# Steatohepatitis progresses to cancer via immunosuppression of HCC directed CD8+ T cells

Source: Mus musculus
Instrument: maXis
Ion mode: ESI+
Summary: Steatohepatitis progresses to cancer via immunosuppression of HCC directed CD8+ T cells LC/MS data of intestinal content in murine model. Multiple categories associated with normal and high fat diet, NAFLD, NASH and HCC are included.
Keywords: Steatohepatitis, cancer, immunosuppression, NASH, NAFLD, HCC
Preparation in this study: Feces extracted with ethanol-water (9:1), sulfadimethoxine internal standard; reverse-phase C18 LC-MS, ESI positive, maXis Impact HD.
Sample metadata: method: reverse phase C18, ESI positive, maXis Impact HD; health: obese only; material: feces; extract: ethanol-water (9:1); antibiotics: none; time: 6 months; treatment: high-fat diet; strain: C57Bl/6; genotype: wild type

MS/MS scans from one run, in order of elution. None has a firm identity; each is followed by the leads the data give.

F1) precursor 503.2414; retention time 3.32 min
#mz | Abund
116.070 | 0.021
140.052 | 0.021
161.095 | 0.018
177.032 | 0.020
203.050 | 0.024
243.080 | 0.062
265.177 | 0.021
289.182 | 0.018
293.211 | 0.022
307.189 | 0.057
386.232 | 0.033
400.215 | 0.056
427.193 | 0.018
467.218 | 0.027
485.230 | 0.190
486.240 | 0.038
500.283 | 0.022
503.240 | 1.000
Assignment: Ion formula probably C26H40NaO6S+. Another ion of the same compound would help confirm this.
Peak assignments: 161.095 = C11H13O+ | 265.177 = C14H26NaO3+ | 289.182 = C15H29O3S+ | 293.211 = C18H29O3+ | 307.189 = C18H27O4+ loss of C8H13NaO2S | 485.230 = C26H38NaO5S+ loss of H2O | 486.240 = C26H39NaO5S+• | 503.240 = C26H40NaO6S+ precursor

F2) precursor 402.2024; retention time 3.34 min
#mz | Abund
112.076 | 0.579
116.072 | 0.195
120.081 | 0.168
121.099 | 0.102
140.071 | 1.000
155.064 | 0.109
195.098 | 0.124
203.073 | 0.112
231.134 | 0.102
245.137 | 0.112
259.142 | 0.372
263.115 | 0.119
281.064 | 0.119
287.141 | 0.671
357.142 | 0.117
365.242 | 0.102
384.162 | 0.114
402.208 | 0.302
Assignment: Ion formula probably C21H28N3O5+.
Peak assignments: 112.076 = C6H10NO+ | 120.081 = C8H10N+ | 140.071 = C7H10NO2+ | 195.098 = C6H15N2O5+ | 203.073 = C15H9N+• | 231.134 = C10H19N2O4+ loss of C11H9NO | 245.137 = C12H21O5+ loss of C9H7N3 | 259.142 = C15H19N2O2+ loss of C6H9NO3 | 263.115 = C14H17NO4+• | 287.141 = C19H17N3+• | 357.142 = C19H21N2O5+ loss of C2H7N
Possible structures for C21H27N3O5 [M+H]+ (probability): CC(=O)N1CCCC1C(=O)NC(Cc1ccccc1)C(=O)N1CCCC1C(=O)O (in silico), p=11% | something else, p=89%

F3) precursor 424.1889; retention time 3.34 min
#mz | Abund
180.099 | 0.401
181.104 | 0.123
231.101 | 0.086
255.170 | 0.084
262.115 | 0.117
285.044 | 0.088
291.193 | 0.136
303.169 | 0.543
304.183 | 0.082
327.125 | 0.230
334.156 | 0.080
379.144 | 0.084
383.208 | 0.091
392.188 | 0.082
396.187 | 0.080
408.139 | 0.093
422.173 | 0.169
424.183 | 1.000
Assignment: Candidate ion formulas, none certain: C20H30N3O5S+ 0.11.

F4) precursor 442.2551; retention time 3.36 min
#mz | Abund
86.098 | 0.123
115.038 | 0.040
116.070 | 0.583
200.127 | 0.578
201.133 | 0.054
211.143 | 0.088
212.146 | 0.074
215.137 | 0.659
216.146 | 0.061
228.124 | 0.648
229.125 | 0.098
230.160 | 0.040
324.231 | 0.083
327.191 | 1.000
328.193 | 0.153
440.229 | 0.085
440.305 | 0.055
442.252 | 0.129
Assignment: [M+H]+ of C21H35N3O7; a weak lead is COC(=O)CCC(=O)NC(CC(C)C)C(=O)NC(C(=O)N1CCCC1C(=O)O)C(C)C or something close to it. Likely class: Carboxylic acids and derivatives.
Peak assignments: 115.038 = C5H7O3+ | 116.070 = C5H10NO2+ | 200.127 = C10H18NO3+ | 211.143 = C11H19N2O2+ | 215.137 = C10H19N2O3+ | 228.124 = C11H18NO4+ | 327.191 = C16H27N2O5+ loss of C5H9NO2 | 442.252 = C21H36N3O7+ precursor
Possible structures for C21H35N3O7 [M+H]+ (probability): COC(=O)CCC(=O)NC(CC(C)C)C(=O)NC(C(=O)N1CCCC1C(=O)O)C(C)C, p=11% | CC(C)CC(NC(=O)CCCC(=O)O)C(=O)NC(C(=O)N1CCCC1C(=O)O)C(C)C (in silico), p=3% | something else, p=86%

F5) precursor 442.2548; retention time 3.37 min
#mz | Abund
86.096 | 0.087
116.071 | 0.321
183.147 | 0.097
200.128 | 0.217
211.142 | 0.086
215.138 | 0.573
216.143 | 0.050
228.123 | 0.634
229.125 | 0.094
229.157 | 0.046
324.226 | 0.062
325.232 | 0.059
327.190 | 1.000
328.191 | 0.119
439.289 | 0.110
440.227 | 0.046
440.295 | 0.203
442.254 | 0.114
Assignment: [M+H]+ of C21H35N3O7; a weak lead is COC(=O)CCC(=O)NC(CC(C)C)C(=O)NC(C(=O)N1CCCC1C(=O)O)C(C)C or something close to it. Likely class: Carboxylic acids and derivatives.
Peak assignments: 86.096 = C5H12N+ | 116.071 = C5H10NO2+ | 200.128 = C10H18NO3+ | 211.142 = C11H19N2O2+ | 215.138 = C10H19N2O3+ | 228.123 = C11H18NO4+ | 324.226 = C17H30N3O3+ loss of C4H6O4 | 327.190 = C16H27N2O5+ loss of C5H9NO2 | 328.191 = C20H26NO3+ loss of CH10N2O4 | 442.254 = C21H36N3O7+ precursor
Possible structures for C21H35N3O7 [M+H]+ (probability): COC(=O)CCC(=O)NC(CC(C)C)C(=O)NC(C(=O)N1CCCC1C(=O)O)C(C)C, p=11% | CC(C)CC(NC(=O)CCCC(=O)O)C(=O)NC(C(=O)N1CCCC1C(=O)O)C(C)C (in silico), p=3% | something else, p=86%

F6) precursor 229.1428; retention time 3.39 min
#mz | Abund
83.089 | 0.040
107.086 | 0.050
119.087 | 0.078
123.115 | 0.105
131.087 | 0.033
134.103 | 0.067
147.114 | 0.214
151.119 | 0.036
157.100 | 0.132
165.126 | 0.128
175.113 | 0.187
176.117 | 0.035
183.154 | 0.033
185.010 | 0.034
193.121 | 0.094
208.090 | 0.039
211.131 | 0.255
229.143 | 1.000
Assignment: The ion is C12H21O4+.

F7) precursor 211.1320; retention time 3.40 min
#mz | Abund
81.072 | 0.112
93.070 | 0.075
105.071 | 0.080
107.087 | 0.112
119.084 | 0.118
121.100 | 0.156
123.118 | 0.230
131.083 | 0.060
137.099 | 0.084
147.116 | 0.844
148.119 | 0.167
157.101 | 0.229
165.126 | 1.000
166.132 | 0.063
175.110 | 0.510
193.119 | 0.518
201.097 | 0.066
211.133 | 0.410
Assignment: The ion is C12H19O3+. This scan alone may not settle the call.
Peak assignments: 93.070 = C7H9+ loss of C5H10O3 | 119.084 = C9H11+ loss of C3H8O3 | 121.100 = C9H13+ loss of C3H6O3 | 147.116 = C11H15+ loss of CH2O2 + H2O | 157.101 = C12H13+ loss of 3 H2O | 165.126 = C11H17O+ loss of CH2O2 | 211.133 = C12H19O3+ precursor

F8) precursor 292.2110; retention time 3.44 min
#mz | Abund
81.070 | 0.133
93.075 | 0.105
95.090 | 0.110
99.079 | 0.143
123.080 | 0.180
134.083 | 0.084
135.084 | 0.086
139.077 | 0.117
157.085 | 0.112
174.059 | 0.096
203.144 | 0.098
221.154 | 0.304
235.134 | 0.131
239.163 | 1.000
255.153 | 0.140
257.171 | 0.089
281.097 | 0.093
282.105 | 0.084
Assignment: Ion formula probably C14H30NO5+.
Peak assignments: 81.070 = C6H9+ | 123.080 = C8H11O+ loss of C6H19NO4 | 157.085 = C8H13O3+ loss of C6H17NO2 | 203.144 = C14H19O+ loss of H11NO4 | 221.154 = C14H21O2+ loss of H9NO3 | 239.163 = C14H23O3+ loss of 2 H2O + NH3

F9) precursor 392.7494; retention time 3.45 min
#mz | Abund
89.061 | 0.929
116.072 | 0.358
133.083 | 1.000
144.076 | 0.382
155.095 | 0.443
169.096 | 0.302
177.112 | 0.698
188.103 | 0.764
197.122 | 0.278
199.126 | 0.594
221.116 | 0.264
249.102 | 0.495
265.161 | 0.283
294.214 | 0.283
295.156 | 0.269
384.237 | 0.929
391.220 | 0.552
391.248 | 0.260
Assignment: Low-mass fragments fit 144.076 C5H10N3O2+.

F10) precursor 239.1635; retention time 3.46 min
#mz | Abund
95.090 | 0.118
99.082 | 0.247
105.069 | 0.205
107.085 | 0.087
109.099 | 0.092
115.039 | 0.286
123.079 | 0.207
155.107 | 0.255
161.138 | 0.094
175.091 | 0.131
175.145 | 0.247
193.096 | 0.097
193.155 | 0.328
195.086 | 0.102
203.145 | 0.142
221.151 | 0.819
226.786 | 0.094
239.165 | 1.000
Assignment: Likely formula C14H22O3 ([M+H]+, ion C14H23O3+).

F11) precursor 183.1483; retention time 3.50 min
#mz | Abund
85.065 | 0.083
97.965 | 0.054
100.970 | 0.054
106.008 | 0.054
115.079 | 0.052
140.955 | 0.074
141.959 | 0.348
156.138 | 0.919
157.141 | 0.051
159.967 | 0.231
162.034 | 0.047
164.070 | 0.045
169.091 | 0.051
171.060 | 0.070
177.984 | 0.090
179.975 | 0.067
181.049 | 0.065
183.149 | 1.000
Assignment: Likely formula C10H18N2O ([M+H]+, ion C10H19N2O+). This scan alone may not settle the call.
Peak assignments: 85.065 = C5H9O+ loss of C5H10N2 | 156.138 = C9H18NO+ loss of HCN | 183.149 = C10H19N2O+ precursor

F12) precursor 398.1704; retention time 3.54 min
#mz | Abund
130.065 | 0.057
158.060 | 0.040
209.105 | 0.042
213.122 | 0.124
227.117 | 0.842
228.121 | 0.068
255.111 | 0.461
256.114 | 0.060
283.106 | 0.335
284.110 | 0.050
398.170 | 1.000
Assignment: Likely formula C21H23N3O5 ([M+H]+, ion C21H24N3O5+).
Peak assignments: 130.065 = C9H8N+ | 158.060 = C10H8NO+ | 213.122 = C10H17N2O3+ loss of C11H7NO2 | 227.117 = C14H15N2O+ loss of C7H9NO4 | 255.111 = C15H15N2O2+ loss of C6H9NO3 | 283.106 = C16H15N2O3+ loss of C5H9NO2 | 398.170 = C21H24N3O5+ precursor
Possible structures for C21H23N3O5 [M+H]+ (probability): O=C(Cc1c[nH]c2ccccc12)C(=O)N1CCCC1C(=O)N1CCCC1C(=O)O (in silico), p=21% | something else, p=79%

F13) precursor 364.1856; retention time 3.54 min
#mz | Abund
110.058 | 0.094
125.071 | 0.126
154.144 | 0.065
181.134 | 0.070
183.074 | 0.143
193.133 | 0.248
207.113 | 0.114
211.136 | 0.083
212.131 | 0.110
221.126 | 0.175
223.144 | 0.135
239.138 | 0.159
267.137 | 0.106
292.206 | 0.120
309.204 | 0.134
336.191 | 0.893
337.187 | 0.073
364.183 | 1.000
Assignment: Candidate ion formulas, none certain: C18H26N3O5+ 0.31. Precursor loses CO to 336.191. Low-mass fragments fit 125.071 C6H9N2O+.

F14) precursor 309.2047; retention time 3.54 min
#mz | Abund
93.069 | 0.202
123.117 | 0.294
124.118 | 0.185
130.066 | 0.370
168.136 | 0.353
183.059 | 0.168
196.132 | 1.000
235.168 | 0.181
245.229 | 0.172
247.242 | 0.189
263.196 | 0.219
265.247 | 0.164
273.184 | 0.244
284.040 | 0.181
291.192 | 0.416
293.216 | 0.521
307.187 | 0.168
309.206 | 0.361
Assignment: Ion formula probably C18H29O4+. This scan alone may not settle the call. Much of the strong signal is not assigned to this ion.

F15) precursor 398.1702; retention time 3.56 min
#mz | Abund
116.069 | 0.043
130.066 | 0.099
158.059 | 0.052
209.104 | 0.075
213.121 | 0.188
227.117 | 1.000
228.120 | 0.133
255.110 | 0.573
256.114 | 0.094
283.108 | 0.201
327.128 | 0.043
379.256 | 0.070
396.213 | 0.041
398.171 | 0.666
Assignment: Likely formula C21H23N3O5 ([M+H]+, ion C21H24N3O5+). Likely class: Carboxylic acids and derivatives. This scan alone may not settle the call.
Peak assignments: 158.059 = C10H8NO+ | 227.117 = C14H15N2O+ loss of C7H9NO4 | 255.110 = C12H17NO5+• | 283.108 = C16H15N2O3+ loss of C5H9NO2 | 398.171 = C21H24N3O5+ precursor
